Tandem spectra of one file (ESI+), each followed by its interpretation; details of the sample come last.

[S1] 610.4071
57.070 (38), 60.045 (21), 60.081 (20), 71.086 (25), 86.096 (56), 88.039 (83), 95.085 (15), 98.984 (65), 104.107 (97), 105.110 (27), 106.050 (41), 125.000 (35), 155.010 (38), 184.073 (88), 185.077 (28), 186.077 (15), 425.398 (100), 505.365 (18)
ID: Likely the lipid LPS 24:0 (C30H60NO9P, [M+H]+). Estimated probability 0.89. RT 189 s.
Peaks:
- 57.070 C4H9+
- 60.045 C2H6NO+
- 60.081 C3H10N+
- 71.086 C5H11+
- 86.096 C5H12N+
- 88.039 C3H6NO2+
- 95.085 C7H11+
- 98.984 H4O4P+
- 104.107 C5H14NO+
- 106.050 C3H8NO3+
- 125.000 C2H6O4P+
- 155.010 C3H8O5P+
- 184.073 C5H15NO4P+
- 425.398 C27H53O3+
- 505.365 C27H54O6P+

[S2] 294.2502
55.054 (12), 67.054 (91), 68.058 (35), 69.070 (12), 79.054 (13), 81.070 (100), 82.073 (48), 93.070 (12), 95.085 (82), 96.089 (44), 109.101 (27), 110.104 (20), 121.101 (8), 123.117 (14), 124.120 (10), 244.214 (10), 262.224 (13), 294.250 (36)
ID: Tentatively the lipid FA 18:3 methyl ester (C19H32O2, [M+H]+). The selected precursor is its M+1 isotope peak. Estimated probability 0.70. RT 192 s.

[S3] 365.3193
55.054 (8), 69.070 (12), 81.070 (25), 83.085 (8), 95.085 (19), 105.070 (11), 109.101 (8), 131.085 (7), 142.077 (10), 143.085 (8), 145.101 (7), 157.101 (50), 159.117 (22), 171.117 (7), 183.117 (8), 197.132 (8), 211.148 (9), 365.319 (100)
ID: Ion C27H41+, likely [M+H-2H2O]+ of C27H44O2; structure open. Estimated probability 0.84. RT 204 s.
Peaks:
- 55.054 C4H7+
- 69.070 C5H9+
- 81.070 C6H9+
- 83.085 C6H11+
- 95.085 C7H11+
- 105.070 C8H9+
- 109.101 C8H13+
- 131.085 C10H11+
- 142.077 C11H10+•
- 143.085 C11H11+
- 145.101 C11H13+
- 157.101 C12H13+
- 159.117 C12H15+
- 171.117 C13H15+
- 183.117 C14H15+
- 197.132 C15H17+
- 211.148 C16H19+
- 365.319 C27H41+ (precursor)

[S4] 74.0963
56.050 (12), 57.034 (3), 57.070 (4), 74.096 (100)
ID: Best ion formula, uncertain: C4H12N+. RT 216 s.

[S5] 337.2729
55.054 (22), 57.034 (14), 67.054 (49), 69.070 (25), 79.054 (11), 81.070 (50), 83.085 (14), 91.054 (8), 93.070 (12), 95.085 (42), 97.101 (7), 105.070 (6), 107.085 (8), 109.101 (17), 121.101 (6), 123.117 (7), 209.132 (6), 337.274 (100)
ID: Likely the lipid MG 18:2 (C21H38O4, [M+H-H2O]+). Estimated probability 0.70. RT 189 s.
Peaks:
- 55.054 C4H7+
- 57.034 C3H5O+
- 67.054 C5H7+
- 69.070 C5H9+
- 79.054 C6H7+
- 81.070 C6H9+
- 83.085 C6H11+
- 91.054 C7H7+
- 93.070 C7H9+
- 95.085 C7H11+
- 97.101 C7H13+
- 105.070 C8H9+
- 107.085 C8H11+
- 109.101 C8H13+
- 121.101 C9H13+
- 123.117 C9H15+
- 337.274 C21H37O3+ (precursor)

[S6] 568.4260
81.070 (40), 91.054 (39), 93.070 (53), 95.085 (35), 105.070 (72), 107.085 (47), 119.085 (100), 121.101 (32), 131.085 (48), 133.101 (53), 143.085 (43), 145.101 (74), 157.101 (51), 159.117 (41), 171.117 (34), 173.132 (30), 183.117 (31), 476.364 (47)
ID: By mass alone: 173.132 C13H17+, 171.117 C13H15+, 159.117 C12H15+, 157.101 C12H13+, 145.101 C11H13+, 143.085 C11H11+, 133.101 C10H13+, 131.085 C10H11+, 121.101 C9H13+, 119.085 C9H11+, 107.085 C8H11+, 105.070 C8H9+, 95.085 C7H11+, 93.070 C7H9+, 91.054 C7H7+, 81.070 C6H9+. Formula candidates: C36H59NO2P+ (score 0.13, explains 100%). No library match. RT 206 s.

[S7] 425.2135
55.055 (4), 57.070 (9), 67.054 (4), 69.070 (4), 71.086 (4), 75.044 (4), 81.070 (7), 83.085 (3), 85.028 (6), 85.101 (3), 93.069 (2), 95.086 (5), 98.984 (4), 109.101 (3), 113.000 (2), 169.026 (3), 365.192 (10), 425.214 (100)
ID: Ion C20H34NaO8+, likely [M+Na]+ of C20H34O8; structure open. Estimated probability 0.80. RT 193 s.
Peaks:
- 55.055 C4H7+
- 57.070 C4H9+
- 67.054 C5H7+
- 69.070 C5H9+
- 71.086 C5H11+
- 75.044 C3H7O2+
- 81.070 C6H9+
- 83.085 C6H11+
- 85.028 C4H5O2+
- 85.101 C6H13+
- 93.069 C7H9+
- 95.086 C7H11+
- 109.101 C8H13+
- 365.192 C18H30NaO6+ (C2H4O2 lost)
- 425.214 C20H34NaO8+ (precursor)

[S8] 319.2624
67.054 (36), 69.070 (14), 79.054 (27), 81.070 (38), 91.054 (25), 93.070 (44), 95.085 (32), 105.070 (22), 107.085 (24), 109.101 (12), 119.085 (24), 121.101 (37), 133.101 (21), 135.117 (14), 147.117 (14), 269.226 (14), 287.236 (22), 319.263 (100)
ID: Tentatively the lipid FA 20:3;O methyl ester (C21H36O3, [M+H-H2O]+). Estimated probability 0.74. RT 206 s.
Peaks:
- 67.054 C5H7+
- 69.070 C5H9+
- 79.054 C6H7+
- 81.070 C6H9+
- 91.054 C7H7+
- 93.070 C7H9+
- 95.085 C7H11+
- 105.070 C8H9+
- 107.085 C8H11+
- 109.101 C8H13+
- 119.085 C9H11+
- 121.101 C9H13+
- 133.101 C10H13+
- 135.117 C10H15+
- 147.117 C11H15+
- 269.226 C20H29+ (CH6O2 lost)
- 287.236 C20H31O+ (CH4O lost)
- 319.263 C21H35O2+ (precursor)

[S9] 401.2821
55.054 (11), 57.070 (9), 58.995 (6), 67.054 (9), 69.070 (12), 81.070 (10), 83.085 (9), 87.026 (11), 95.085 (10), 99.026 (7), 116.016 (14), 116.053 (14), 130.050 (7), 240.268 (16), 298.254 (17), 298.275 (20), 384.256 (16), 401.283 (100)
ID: Ion C21H41N2O3S+, likely [M+H]+ of C21H40N2O3S; structure open. Likely class: Carboxylic acids and derivatives. Estimated probability 0.89. RT 192 s.
Candidates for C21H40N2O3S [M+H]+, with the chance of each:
- CCCCCCCCCCCCCCCC1NC(C(=O)NCC(=O)O)CS1 (in silico) 19%
- other 81%
Peaks:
- 55.054 C4H7+
- 57.070 C4H9+
- 58.995 C2H3S+
- 67.054 C5H7+
- 69.070 C5H9+
- 81.070 C6H9+
- 83.085 C6H11+
- 87.026 C4H7S+
- 95.085 C7H11+
- 99.026 C5H7S+
- 116.016 C4H6NOS+
- 116.053 C5H10NS+
- 130.050 C5H8NO3+
- 240.268 C16H34N+
- 298.275 C18H36NO2+
- 384.256 C21H38NO3S+ (NH3 lost)
- 401.283 C21H41N2O3S+ (precursor)

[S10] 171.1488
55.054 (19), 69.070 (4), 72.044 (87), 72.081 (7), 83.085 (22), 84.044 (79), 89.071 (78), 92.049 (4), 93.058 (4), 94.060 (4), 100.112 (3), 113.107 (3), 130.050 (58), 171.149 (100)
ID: Ion C9H19N2O+, likely [M+H]+ of C9H18N2O; structure open. Estimated probability 0.80. RT 214 s.
Peaks:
- 55.054 C4H7+
- 69.070 C5H9+
- 72.044 C3H6NO+ (C6H13N lost)
- 72.081 C4H10N+ (C5H9NO lost)
- 83.085 C6H11+ (C3H8N2O lost)
- 84.044 C4H6NO+ (C5H13N lost)
- 89.071 C3H9N2O+ (C6H10 lost)
- 92.049 C6H6N+ (C3H13NO lost)
- 171.149 C9H19N2O+ (precursor)

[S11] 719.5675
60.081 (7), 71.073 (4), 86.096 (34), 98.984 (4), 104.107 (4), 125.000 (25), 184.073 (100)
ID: Ion C39H80N2O7P+, likely [M+H]+ of C39H79N2O7P; structure open. Estimated probability 0.87. RT 221 s.
Peaks:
- 60.081 C3H10N+
- 86.096 C5H12N+
- 125.000 C2H6O4P+
- 184.073 C5H15NO4P+

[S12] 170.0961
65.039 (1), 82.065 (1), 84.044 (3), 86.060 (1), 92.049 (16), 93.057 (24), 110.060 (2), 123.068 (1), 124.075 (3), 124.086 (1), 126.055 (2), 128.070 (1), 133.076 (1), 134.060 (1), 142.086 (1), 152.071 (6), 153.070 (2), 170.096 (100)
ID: Ion formula C12H12N+; adduct and structure open. A better scan would help confirm this. Estimated probability 0.98. RT 205 s.
Peaks:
- 92.049 C6H6N+ (C6H6 lost)
- 93.057 C6H7N+•
- 153.070 C12H9+ (NH3 lost)
- 170.096 C12H12N+ (precursor)

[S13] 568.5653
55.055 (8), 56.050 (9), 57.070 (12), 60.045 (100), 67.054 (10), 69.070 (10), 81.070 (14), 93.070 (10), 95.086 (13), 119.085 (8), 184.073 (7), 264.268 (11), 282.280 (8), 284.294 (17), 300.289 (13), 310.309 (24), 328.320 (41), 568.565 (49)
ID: Best ion formula, uncertain: C36H74NO3+. Estimated probability 0.89. RT 218 s.
Peaks:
- 55.055 C4H7+
- 56.050 C3H6N+
- 57.070 C4H9+
- 60.045 C2H6NO+
- 67.054 C5H7+
- 69.070 C5H9+
- 81.070 C6H9+
- 93.070 C7H9+
- 95.086 C7H11+
- 119.085 C9H11+
- 264.268 C18H34N+
- 282.280 C18H36NO+
- 284.294 C18H38NO+
- 300.289 C18H38NO2+
- 310.309 C20H40NO+
- 328.320 C20H42NO2+
- 568.565 C36H74NO3+ (precursor)

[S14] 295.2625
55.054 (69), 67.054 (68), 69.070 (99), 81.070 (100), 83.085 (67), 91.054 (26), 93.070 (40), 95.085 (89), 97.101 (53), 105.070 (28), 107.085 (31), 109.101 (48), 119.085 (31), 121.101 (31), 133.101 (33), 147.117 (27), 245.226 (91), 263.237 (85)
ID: Tentatively the lipid FA 18:1;O methyl ester (C19H36O3, [M+H-H2O]+). Estimated probability 0.66. RT 208 s.
Peaks:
- 55.054 C4H7+
- 67.054 C5H7+
- 69.070 C5H9+
- 81.070 C6H9+
- 83.085 C6H11+
- 91.054 C7H7+
- 93.070 C7H9+
- 95.085 C7H11+
- 97.101 C7H13+
- 105.070 C8H9+
- 107.085 C8H11+
- 109.101 C8H13+
- 119.085 C9H11+
- 121.101 C9H13+
- 133.101 C10H13+
- 147.117 C11H15+
- 245.226 C18H29+ (CH6O2 lost)
- 263.237 C18H31O+ (CH4O lost)

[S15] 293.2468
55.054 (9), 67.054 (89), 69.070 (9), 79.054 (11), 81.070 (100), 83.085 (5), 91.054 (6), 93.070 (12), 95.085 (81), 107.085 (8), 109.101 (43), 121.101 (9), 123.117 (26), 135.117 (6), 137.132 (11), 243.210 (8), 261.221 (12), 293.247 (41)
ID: Tentatively the lipid FA 18:3 methyl ester (C19H32O2, [M+H]+). Estimated probability 0.59. RT 202 s.
Peaks:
- 55.054 C4H7+
- 67.054 C5H7+
- 69.070 C5H9+
- 79.054 C6H7+
- 81.070 C6H9+
- 83.085 C6H11+
- 91.054 C7H7+
- 93.070 C7H9+
- 95.085 C7H11+
- 107.085 C8H11+
- 109.101 C8H13+
- 121.101 C9H13+
- 123.117 C9H15+
- 135.117 C10H15+
- 137.132 C10H17+
- 243.210 C18H27+ (CH6O2 lost)
- 261.221 C18H29O+ (CH4O lost)
- 293.247 C19H33O2+ (precursor)

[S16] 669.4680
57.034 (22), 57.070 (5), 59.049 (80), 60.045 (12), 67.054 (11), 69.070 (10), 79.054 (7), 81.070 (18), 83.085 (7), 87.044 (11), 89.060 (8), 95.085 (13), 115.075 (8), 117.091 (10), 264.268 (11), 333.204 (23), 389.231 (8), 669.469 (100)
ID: Best ion formula, uncertain: C39H66NaO7+. The call may need more than this one scan. Estimated probability 0.55. RT 217 s.
Peaks:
- 57.034 C3H5O+
- 57.070 C4H9+
- 59.049 C3H7O+
- 67.054 C5H7+
- 69.070 C5H9+
- 79.054 C6H7+
- 81.070 C6H9+
- 83.085 C6H11+
- 87.044 C4H7O2+
- 95.085 C7H11+
- 115.075 C6H11O2+
- 117.091 C6H13O2+
- 333.204 C18H30NaO4+
- 669.469 C39H66NaO7+ (precursor)

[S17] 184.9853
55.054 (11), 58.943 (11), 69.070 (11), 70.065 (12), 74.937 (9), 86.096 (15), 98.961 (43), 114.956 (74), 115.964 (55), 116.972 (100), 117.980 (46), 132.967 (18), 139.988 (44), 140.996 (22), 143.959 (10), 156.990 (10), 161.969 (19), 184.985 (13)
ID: Likely inorganic or metal-containing ion. Estimated probability 0.80. RT 198 s.

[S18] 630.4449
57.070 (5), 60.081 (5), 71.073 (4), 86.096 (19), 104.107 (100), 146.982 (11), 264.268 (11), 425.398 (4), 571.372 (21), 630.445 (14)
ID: Likely the lipid LPC 24:0 (C32H66NO7P, [M+Na]+). Estimated probability 0.78. RT 197 s.
Peaks:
- 57.070 C4H9+
- 60.081 C3H10N+
- 86.096 C5H12N+
- 104.107 C5H14NO+
- 146.982 C2H5NaO4P+
- 264.268 C18H34N+
- 571.372 C29H57NaO7P+ (C3H9N lost)
- 630.445 C32H66NNaO7P+ (precursor)

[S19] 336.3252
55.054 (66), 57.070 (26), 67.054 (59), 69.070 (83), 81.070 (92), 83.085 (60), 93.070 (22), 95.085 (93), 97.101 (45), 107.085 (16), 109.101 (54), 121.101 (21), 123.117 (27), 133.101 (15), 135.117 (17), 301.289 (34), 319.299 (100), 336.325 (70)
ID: Tentatively the lipid FA 22:2 amide (C22H41NO, [M+H]+). Estimated probability 0.61. RT 205 s.
Peaks:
- 55.054 C4H7+
- 57.070 C4H9+
- 67.054 C5H7+
- 69.070 C5H9+
- 81.070 C6H9+
- 83.085 C6H11+
- 93.070 C7H9+
- 95.085 C7H11+
- 97.101 C7H13+
- 107.085 C8H11+
- 109.101 C8H13+
- 121.101 C9H13+
- 123.117 C9H15+
- 133.101 C10H13+
- 135.117 C10H15+
- 301.289 C22H37+ (H2O + NH3 lost)
- 319.299 C22H39O+ (NH3 lost)
- 336.325 C22H42NO+ (precursor)

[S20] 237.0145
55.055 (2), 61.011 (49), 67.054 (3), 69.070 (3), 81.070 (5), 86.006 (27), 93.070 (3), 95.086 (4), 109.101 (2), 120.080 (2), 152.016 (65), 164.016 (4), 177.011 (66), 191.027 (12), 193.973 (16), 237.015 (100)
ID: [M+H]+ of C10H8N2OS2; best candidate, uncertain: 2-(4,5-dihydro-1,3-thiazol-2-yl)-1,3-benzothiazol-6-ol, Oc1ccc2nc(C3=NCCS3)sc2c1. Estimated probability 0.52. RT 208 s.
Candidates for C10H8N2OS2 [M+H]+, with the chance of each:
- 2-(4,5-dihydro-1,3-thiazol-2-yl)-1,3-benzothiazol-6-ol, Oc1ccc2nc(C3=NCCS3)sc2c1 52%
- 2-(4,5-dihydro-1,3-thiazol-2-yl)-1,2-benzothiazol-3-one, O=c1c2ccccc2sn1C1=NCCS1 4%
- 2-(4,5-dihydro-1,3-thiazol-2-yl)-1,3-benzothiazol-4-ol, Oc1cccc2sc(C3=NCCS3)nc12 4%
- other 40%
Peaks:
- 61.011 C2H5S+
- 86.006 C3H4NS+
- 152.016 C7H6NOS+ (C3H3NS lost)
- 164.016 C8H6NOS+ (C2H3NS lost)
- 177.011 C8H5N2OS+ (C2H4S lost)
- 191.027 C9H7N2OS+ (CH2S lost)
- 237.015 C10H9N2OS2+ (precursor)

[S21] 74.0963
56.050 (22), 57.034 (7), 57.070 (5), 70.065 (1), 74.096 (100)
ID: Best ion formula, uncertain: C4H12N+. RT 203 s.

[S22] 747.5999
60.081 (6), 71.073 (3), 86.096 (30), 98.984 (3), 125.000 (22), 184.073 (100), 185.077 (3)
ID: Formula candidates: C41H84N2O7P+ (score 0.86, explains 100%). The first would be C41H83N2O7P as [M+H]+. Under C41H84N2O7P+: peaks explained: 184.073 C5H15NO4P+, 125.000 C2H6O4P+, 86.096 C5H12N+, 60.081 C3H10N+. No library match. RT 213 s.

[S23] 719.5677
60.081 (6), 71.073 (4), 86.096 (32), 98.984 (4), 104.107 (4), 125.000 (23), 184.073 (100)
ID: Ion C39H80N2O7P+, likely [M+H]+ of C39H79N2O7P; structure open. Estimated probability 0.87. RT 195 s.
Peaks:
- 60.081 C3H10N+
- 86.096 C5H12N+
- 125.000 C2H6O4P+
- 184.073 C5H15NO4P+

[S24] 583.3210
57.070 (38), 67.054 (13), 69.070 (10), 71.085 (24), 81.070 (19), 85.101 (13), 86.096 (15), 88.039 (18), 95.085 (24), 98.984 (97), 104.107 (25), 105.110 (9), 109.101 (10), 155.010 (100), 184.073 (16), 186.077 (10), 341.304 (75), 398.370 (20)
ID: By mass alone: 109.101 C8H13+, 104.107 C5H14NO+, 95.085 C7H11+, 88.039 C3H6NO2+, 86.096 C5H12N+, 85.101 C6H13+, 81.070 C6H9+, 71.085 C5H11+, 69.070 C5H9+, 67.054 C5H7+, 57.070 C4H9+. Formula: undetermined. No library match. RT 202 s.

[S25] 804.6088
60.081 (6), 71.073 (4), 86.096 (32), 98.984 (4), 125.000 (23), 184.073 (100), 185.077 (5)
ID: Ion C44H87NO9P+, likely [M+H]+ of C44H86NO9P; structure open. Estimated probability 0.74. RT 211 s.
Peaks:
- 60.081 C3H10N+
- 86.096 C5H12N+
- 125.000 C2H6O4P+
- 184.073 C5H15NO4P+

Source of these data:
Species: Mus musculus
Mass spectrometer: Q Exactive
Preparation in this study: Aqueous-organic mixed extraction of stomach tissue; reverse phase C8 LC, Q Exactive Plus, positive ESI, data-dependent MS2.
Health: uninfected
Stomach position: middle
Time: 89 days
Method: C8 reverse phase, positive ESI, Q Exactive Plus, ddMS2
Material: stomach tissue
Data set: Mice GIMap Stomach Positive
MassIVE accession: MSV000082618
